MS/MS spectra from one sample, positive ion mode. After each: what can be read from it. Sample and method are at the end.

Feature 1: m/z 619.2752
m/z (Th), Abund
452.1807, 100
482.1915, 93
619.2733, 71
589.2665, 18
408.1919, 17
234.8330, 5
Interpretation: Ion C33H39N4O8+, likely [M+H]+ of C33H38N4O8; structure open. RT = 309 s.
Peaks:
- 408.1919: C23H26N3O4+
- 452.1807: C24H26N3O6+ (C9H13NO2 lost)
- 482.1915: C25H28N3O7+ (C8H11NO lost)
- 589.2665: C32H37N4O7+ (CH2O lost)
- 619.2733: C33H39N4O8+ precursor

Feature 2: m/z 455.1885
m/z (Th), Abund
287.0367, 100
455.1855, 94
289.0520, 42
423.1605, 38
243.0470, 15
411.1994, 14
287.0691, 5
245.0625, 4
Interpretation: Precursor loses CO2 to 411.1994. RT = 308 s

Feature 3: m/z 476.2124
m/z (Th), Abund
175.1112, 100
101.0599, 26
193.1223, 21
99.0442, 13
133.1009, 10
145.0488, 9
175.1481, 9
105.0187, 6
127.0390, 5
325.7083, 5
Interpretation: Ion C21H34NO11+, likely [M+NH4]+ of C21H30O11; structure open. RT = 313 s.
Peaks:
- 99.0442: C5H7O2+
- 101.0599: C5H9O2+
- 105.0187: C3H5O4+
- 127.0390: C6H7O3+
- 133.1009: C10H13+
- 145.0488: C6H9O4+
- 175.1112: C12H15O+
- 175.1481: C13H19+
- 193.1223: C12H17O2+

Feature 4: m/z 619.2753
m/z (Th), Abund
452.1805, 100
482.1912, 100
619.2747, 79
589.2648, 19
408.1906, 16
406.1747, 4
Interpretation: Ion C33H39N4O8+, likely [M+H]+ of C33H38N4O8; structure open. RT = 313 s.
Peaks:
- 406.1747: C23H24N3O4+
- 408.1906: C23H26N3O4+
- 452.1805: C24H26N3O6+ (C9H13NO2 lost)
- 482.1912: C25H28N3O7+ (C8H11NO lost)
- 589.2648: C32H37N4O7+ (CH2O lost)
- 619.2747: C33H39N4O8+ precursor

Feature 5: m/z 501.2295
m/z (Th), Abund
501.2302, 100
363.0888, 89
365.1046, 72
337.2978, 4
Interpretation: Tentative composition C22H38NaO11+. RT = 311 s.
Peaks:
- 363.0888: C12H20NaO11+ (C10H18 lost)
- 365.1046: C12H22NaO11+ (C10H16 lost)
- 501.2302: C22H38NaO11+ precursor

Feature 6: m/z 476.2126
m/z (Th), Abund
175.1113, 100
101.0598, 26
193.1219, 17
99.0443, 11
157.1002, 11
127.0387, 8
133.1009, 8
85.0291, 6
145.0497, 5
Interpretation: Ion C21H34NO11+, likely [M+NH4]+ of C21H30O11; structure open. RT = 312 s.
Peaks:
- 85.0291: C4H5O2+
- 99.0443: C5H7O2+
- 101.0598: C5H9O2+
- 127.0387: C6H7O3+
- 133.1009: C10H13+
- 145.0497: C6H9O4+
- 175.1113: C12H15O+
- 193.1219: C12H17O2+

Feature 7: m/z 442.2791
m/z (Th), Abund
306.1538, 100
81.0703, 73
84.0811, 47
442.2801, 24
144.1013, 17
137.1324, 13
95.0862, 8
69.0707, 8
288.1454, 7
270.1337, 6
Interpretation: Composition C23H40NO7+; not identified further. This scan alone may not settle the call. RT = 311 s.
Peaks:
- 69.0707: C5H9+
- 81.0703: C6H9+
- 95.0862: C7H11+
- 137.1324: C10H17+
- 270.1337: C13H20NO5+ (C10H20O2 lost)
- 288.1454: C13H22NO6+ (C10H18O lost)
- 306.1538: C13H24NO7+ (C10H16 lost)
- 442.2801: C23H40NO7+ precursor

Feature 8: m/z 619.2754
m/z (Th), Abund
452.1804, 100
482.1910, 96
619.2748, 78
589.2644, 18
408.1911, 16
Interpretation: Ion C33H39N4O8+, likely [M+H]+ of C33H38N4O8; structure open. RT = 314 s.
Peaks:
- 408.1911: C23H26N3O4+
- 452.1804: C24H26N3O6+ (C9H13NO2 lost)
- 482.1910: C25H28N3O7+ (C8H11NO lost)
- 589.2644: C32H37N4O7+ (CH2O lost)
- 619.2748: C33H39N4O8+ precursor

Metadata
Sample origin: Pyrrosia lingua
MS platform: Orbitrap Fusion
Study design: Survey of n-butanol extracts of many plant species and tissues (leaf, stem, flower) collected from a botanical garden, analysed by LC-MS/MS for plant peptides and metabolites. Each species and tissue is mostly a single extract, so the design does not support matched comparisons.
This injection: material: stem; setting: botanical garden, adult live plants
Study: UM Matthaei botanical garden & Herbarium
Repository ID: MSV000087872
